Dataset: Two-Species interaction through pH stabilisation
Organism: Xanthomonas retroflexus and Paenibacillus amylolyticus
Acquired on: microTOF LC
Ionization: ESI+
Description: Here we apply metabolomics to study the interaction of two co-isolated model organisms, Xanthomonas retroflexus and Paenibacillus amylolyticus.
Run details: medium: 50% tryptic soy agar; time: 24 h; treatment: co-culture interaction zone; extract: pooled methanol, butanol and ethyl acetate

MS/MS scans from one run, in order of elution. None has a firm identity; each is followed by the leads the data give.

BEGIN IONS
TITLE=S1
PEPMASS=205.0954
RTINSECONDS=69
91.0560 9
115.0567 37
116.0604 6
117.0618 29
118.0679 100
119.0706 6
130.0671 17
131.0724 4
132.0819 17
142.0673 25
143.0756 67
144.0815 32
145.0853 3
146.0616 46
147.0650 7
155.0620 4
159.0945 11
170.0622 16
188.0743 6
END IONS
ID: Tentative composition C11H13N2O2+. This scan alone may not settle the call.
Annotated peaks: m/z 170.0622 C11H8NO+ (H2O + NH3 lost) | m/z 146.0616 C9H8NO+ (C2H5NO lost) | m/z 142.0673 C10H8N+ (CH5NO2 lost) | m/z 132.0819 C9H10N+ (C2H3NO2 lost) | m/z 130.0671 C9H8N+ (C2H5NO2 lost) | m/z 115.0567 C9H7+ (C2H6N2O2 lost) | m/z 91.0560 C7H7+

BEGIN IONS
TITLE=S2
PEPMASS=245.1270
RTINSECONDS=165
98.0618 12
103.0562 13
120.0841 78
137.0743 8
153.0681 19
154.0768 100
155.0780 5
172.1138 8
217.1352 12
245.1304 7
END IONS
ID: [M+H]+ of C14H16N2O2; probably cyclo(L-Phe-D-Pro), O=C1NC(Cc2ccccc2)C(=O)N2CCCC12 or a near isomer. Likely class: Carboxylic acids and derivatives.
Candidates for C14H16N2O2 [M+H]+, with the chance of each: cyclo(L-Phe-D-Pro), O=C1NC(Cc2ccccc2)C(=O)N2CCCC12 (0.83) | other (0.17)
Annotated peaks: m/z 245.1304 C14H17N2O2+ (precursor) | m/z 217.1352 C13H17N2O+ (CO lost) | m/z 172.1138 C12H14N+ (C2H3NO2 lost) | m/z 153.0681 C7H9N2O2+ (C7H8 lost) | m/z 103.0562 C8H7+ | m/z 98.0618 C5H8NO+

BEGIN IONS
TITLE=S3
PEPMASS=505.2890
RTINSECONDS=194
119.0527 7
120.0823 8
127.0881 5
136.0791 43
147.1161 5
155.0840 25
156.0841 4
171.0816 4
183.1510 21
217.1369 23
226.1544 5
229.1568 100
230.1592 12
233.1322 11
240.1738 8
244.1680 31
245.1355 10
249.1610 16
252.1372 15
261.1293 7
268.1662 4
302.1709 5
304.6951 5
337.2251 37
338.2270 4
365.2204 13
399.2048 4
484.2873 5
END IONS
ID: Tentative composition C25H38N5O6+. The selected precursor is its M+1 isotope peak.

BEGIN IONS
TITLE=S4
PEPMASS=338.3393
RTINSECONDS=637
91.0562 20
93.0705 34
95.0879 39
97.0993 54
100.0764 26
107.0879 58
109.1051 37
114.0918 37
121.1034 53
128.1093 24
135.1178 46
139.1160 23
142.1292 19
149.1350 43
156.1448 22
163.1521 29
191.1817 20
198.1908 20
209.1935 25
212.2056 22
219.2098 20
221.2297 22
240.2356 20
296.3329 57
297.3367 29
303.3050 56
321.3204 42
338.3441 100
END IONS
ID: A weak lead: FA 22:1 amide, C22H43NO, [M+H]+.
Annotated peaks: m/z 338.3441 C22H44NO+ (precursor) | m/z 321.3204 C22H41O+ (NH3 lost) | m/z 303.3050 C22H39+ (H2O + NH3 lost) | m/z 296.3329 C20H42N+ (C2H2O lost) | m/z 240.2356 C15H30NO+ (C7H14 lost) | m/z 221.2297 C16H29+ | m/z 209.1935 C14H25O+ | m/z 149.1350 C11H17+ | m/z 135.1178 C10H15+ | m/z 128.1093 C7H14NO+ | m/z 121.1034 C9H13+ | m/z 114.0918 C6H12NO+ | m/z 107.0879 C8H11+ | m/z 100.0764 C5H10NO+ | m/z 95.0879 C7H11+ | m/z 93.0705 C7H9+ | m/z 91.0562 C7H7+

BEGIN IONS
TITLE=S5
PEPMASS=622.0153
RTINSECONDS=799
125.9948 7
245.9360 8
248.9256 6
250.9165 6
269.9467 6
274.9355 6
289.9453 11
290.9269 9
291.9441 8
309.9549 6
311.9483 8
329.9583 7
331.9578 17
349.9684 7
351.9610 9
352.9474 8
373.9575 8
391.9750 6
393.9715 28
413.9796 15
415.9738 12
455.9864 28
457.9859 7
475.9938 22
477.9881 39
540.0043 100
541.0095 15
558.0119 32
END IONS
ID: Reads as inorganic or metal-containing ion. This scan alone may not settle the call.

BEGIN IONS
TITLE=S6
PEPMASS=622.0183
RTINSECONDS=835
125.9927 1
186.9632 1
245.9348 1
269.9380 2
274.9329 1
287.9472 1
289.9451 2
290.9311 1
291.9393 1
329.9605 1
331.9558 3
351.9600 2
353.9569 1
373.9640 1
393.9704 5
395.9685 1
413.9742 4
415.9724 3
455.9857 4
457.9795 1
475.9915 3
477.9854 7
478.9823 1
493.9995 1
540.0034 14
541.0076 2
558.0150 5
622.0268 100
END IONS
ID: Reads as inorganic or metal-containing ion. This scan alone may not settle the call.
